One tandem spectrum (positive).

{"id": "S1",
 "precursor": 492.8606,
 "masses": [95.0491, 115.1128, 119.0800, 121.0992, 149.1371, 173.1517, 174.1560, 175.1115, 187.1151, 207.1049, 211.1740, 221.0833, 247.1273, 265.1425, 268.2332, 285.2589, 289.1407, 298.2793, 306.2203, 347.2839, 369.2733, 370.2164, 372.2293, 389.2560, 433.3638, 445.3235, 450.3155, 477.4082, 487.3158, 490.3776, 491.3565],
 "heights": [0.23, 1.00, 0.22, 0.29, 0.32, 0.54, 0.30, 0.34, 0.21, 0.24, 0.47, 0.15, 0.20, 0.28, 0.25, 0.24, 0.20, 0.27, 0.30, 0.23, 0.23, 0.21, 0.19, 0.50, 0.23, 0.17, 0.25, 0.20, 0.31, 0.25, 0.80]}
Fragments with one fitting formula: 119.0800 C4H11N2O2+, 115.1128 C7H15O+. RT = 491 s

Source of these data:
Organism: Homo sapiens
MS platform: maXis
Study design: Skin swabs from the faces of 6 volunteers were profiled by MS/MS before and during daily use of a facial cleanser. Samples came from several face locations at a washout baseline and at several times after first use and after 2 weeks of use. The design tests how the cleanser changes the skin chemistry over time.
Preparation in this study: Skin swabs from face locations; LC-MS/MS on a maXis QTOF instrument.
Sample: material: facial skin swab; treatment: no cleanser (washout, water only); time: end of washout, week 4
Title: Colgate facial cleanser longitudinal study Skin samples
